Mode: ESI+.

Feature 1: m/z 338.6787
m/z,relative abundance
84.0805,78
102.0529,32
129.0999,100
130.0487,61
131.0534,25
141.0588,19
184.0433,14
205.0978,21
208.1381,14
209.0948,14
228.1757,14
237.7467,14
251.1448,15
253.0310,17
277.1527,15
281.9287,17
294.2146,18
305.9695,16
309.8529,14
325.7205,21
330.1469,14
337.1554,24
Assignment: By mass alone: 130.0487 C5H8NO3+, 84.0805 C5H10N+. Often a marker: 84.0805 (lysine or pipecolate immonium); isomers are possible. Retention time: 1.6 min.

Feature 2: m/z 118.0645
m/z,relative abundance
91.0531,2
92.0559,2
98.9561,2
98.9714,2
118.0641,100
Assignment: Tentative composition C8H8N+. Retention time: 1.7 min.

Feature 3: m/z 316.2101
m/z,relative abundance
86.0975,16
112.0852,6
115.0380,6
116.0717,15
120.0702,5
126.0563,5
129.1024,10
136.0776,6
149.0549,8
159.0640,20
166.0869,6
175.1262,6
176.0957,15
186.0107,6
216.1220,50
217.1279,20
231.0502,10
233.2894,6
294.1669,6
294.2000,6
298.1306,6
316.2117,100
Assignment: Tentative composition C16H30NO5+. This scan alone may not settle the call. Retention time: 1.8 min.

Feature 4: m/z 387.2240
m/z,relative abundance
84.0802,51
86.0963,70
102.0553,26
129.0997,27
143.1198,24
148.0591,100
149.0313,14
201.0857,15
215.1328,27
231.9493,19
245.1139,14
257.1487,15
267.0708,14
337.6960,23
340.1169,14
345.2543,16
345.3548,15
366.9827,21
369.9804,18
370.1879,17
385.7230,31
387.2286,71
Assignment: By mass alone: 102.0553 C4H8NO2+, 86.0963 C5H12N+, 84.0802 C5H10N+. Often a marker: 86.0963 (leucine or isoleucine immonium), 84.0802 (lysine or pipecolate immonium); isomers are possible. Retention time: 1.9 min.

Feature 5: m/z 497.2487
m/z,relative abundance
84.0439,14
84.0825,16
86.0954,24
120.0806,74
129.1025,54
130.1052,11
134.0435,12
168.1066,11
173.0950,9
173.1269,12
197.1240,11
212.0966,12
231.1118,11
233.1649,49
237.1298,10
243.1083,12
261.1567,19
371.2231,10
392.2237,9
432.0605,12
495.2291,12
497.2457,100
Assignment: By mass alone: 129.1025 C6H13N2O+, 120.0806 C8H10N+, 86.0954 C5H12N+, 84.0439 C4H6NO+. Often a marker: 120.0806 (phenylalanine immonium), 86.0954 (leucine or isoleucine immonium), 84.0439 (glutamate or glutamine fragment); isomers are possible. Retention time: 2.0 min.

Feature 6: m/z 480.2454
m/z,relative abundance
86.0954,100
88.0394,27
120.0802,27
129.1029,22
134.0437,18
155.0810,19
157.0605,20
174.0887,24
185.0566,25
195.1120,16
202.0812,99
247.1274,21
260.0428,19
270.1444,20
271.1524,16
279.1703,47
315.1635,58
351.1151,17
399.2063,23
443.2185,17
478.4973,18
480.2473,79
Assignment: By mass alone: 120.0802 C8H10N+, 88.0394 C3H6NO2+, 86.0954 C5H12N+. Often a marker: 120.0802 (phenylalanine immonium), 86.0954 (leucine or isoleucine immonium); isomers are possible. Retention time: 2.1 min.

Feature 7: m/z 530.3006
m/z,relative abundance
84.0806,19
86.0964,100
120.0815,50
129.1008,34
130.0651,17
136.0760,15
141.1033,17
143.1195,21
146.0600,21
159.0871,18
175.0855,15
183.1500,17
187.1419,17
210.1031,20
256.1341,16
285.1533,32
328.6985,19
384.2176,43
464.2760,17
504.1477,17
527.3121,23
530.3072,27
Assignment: By mass alone: 136.0760 C8H10NO+, 130.0651 C9H8N+, 86.0964 C5H12N+, 84.0806 C5H10N+. Often a marker: 136.0760 (tyrosine immonium), 130.0651 (indole methylene), 86.0964 (leucine or isoleucine immonium); isomers are possible. Retention time: 2.2 min.

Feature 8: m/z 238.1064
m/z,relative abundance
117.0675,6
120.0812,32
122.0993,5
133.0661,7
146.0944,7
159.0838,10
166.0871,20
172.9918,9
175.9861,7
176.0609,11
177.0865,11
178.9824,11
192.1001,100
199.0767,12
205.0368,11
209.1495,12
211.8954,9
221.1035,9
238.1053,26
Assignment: [M+H]+ of C12H15NO4; a weak lead is N-lactoyl-phenylalanine, CC(O)C(=O)NC(Cc1ccccc1)C(=O)O or something close to it. (p = 0.51). Retention time: 2.2 min.
Candidates for C12H15NO4 [M+H]+, with the chance of each: N-lactoyl-phenylalanine, CC(O)C(=O)NC(Cc1ccccc1)C(=O)O, p=0.31; not listed, p=0.69
Peak formulas, by exact mass: 120.0812 = C8H10N+ (C4H6O4 lost); 192.1001 = C11H14NO2+ (CH2O2 lost); 238.1053 = precursor

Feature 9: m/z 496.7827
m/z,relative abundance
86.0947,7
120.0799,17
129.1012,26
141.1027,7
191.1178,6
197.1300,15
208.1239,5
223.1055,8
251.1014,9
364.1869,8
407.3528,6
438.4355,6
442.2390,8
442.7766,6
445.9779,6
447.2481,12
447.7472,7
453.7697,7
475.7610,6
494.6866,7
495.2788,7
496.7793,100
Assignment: By mass alone: 141.1027 C7H13N2O+, 120.0799 C8H10N+. Often a marker: 120.0799 (phenylalanine immonium); isomers are possible. Retention time: 2.2 min.

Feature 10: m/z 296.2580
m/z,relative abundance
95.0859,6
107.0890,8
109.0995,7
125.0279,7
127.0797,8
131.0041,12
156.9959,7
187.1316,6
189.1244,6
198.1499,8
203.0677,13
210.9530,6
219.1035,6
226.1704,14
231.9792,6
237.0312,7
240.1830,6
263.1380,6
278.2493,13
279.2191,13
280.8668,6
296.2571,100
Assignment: Composition C18H34NO2+; not identified further. Retention time: 2.8 min.

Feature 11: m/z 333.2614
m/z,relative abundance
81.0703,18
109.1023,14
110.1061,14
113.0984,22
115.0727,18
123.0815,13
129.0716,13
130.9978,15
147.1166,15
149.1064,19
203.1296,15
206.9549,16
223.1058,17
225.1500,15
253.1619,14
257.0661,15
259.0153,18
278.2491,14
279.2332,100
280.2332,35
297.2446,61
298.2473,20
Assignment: Tentative composition C18H37O5+. This scan alone may not settle the call. Some main peaks are unassigned, so the spectrum may be mixed. Retention time: 3.2 min.

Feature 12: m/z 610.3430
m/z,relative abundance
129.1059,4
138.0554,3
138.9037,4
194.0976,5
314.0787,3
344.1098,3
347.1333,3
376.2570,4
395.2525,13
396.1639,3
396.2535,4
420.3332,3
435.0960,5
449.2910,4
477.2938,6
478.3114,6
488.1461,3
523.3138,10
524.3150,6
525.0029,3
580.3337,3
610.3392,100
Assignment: Likely formula C27H49N5O9 ([M+Na]+, ion C27H49N5NaO9+). Another ion of the same compound would help confirm this. (p = 0.74). Retention time: 3.4 min.
Peak formulas, by exact mass: 138.0554 = C7H8NO2+; 523.3138 = C26H43N4O7+ (CH6NNaO2 lost); 610.3392 = precursor

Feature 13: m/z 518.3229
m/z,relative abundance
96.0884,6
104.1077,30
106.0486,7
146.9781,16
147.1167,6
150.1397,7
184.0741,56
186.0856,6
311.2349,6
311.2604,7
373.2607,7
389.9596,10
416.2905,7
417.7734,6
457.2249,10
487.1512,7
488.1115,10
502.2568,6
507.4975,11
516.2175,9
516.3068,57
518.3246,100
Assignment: Tentative composition C26H49NO7P+. Retention time: 3.7 min.

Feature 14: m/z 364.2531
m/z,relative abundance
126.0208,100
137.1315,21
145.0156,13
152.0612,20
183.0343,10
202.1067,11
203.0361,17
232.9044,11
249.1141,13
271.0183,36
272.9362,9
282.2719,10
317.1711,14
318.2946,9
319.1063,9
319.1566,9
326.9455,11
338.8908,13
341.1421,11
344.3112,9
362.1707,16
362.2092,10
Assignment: By mass alone: 137.1315 C10H17+. Retention time: 4.9 min.

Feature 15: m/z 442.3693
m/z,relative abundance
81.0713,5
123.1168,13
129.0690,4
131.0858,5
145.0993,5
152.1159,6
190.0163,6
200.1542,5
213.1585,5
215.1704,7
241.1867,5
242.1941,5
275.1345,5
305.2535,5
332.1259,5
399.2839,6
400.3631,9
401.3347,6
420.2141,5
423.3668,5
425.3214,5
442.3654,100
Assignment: By mass alone: 131.0858 C10H11+, 129.0690 C10H9+, 123.1168 C9H15+. Retention time: 7.5 min.

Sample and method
Source: Mus musculus
Instrument: maXis
Study: CalTech murine model autism study
